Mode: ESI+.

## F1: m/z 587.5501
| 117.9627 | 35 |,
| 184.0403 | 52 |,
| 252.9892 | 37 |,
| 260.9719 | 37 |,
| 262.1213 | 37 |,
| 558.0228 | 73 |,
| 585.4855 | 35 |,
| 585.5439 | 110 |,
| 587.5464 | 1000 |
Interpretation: Best ion formula, uncertain: C36H72N2NaO2+. This ion alone may not settle the call. tR 10.5 min.

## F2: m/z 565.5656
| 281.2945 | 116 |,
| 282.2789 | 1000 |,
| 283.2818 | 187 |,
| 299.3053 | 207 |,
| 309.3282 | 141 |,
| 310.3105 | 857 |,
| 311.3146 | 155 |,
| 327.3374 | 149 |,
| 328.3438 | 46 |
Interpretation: [M+H]+ of C36H72N2O2; probably N-[2-(hexadecanoylamino)ethyl]octadecanamide, CCCCCCCCCCCCCCCCCC(=O)NCCNC(=O)CCCCCCCCCCCCCCC or a near isomer. Confidence 0.73. tR 10.6 min.
Assigned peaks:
  327.3374: C20H43N2O+
  310.3105: C20H40NO+
  299.3053: C18H39N2O+
  282.2789: C18H36NO+
  281.2945: C18H37N2+
Ranked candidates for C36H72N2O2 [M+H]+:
  N-[2-(hexadecanoylamino)ethyl]octadecanamide, CCCCCCCCCCCCCCCCCC(=O)NCCNC(=O)CCCCCCCCCCCCCCC, p=0.73
  not listed, p=0.27

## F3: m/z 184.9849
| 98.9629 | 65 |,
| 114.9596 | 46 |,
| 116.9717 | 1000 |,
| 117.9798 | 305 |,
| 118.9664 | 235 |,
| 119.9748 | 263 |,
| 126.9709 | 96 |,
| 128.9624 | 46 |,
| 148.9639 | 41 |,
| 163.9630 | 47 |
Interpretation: Reads as inorganic or metal-containing ion. Confidence 0.80. tR 10.9 min.

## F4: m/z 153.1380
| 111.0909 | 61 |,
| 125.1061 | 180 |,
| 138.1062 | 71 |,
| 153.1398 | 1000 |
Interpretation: Best ion formula, uncertain: C9H17N2+. A better scan would help confirm this. tR 11.3 min.

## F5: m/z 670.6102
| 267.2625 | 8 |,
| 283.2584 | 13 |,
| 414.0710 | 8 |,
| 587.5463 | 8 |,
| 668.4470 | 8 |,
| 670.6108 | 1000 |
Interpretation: Composition C42H81NNaO3+; not identified further. This ion alone may not settle the call. tR 11.4 min.

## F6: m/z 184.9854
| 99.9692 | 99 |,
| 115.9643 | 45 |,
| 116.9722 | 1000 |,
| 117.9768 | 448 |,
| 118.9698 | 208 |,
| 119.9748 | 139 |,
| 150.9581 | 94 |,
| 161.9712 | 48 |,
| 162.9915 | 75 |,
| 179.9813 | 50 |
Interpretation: Reads as inorganic or metal-containing ion. Confidence 0.80. tR 11.5 min.

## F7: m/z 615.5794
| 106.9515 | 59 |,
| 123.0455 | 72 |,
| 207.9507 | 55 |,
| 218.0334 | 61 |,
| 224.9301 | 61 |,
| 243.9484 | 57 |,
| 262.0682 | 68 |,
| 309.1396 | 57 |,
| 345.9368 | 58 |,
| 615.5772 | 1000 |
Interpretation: Composition C38H76N2NaO2+; not identified further. This ion alone may not settle the call. tR 11.7 min.

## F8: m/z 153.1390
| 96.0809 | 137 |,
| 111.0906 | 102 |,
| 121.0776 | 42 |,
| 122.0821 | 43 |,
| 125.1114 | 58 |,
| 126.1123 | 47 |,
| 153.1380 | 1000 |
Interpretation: Best ion formula, uncertain: C9H17N2+. A better scan would help confirm this. Confidence 0.75. tR 11.8 min.
Assigned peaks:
  153.1380: C9H17N2+ (precursor)
  111.0906: C6H11N2+ loss of C3H6
  96.0809: C6H10N+ loss of C3H7N

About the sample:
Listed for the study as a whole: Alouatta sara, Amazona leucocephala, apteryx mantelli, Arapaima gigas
Acquired on: maXis
Order: primates
Method: positive ESI, C18, maXis qTOF
Material: gall bladder
Extract: methanol (100%)
Data set: BileAcid - AnimalExtracts 88 positive
Accession: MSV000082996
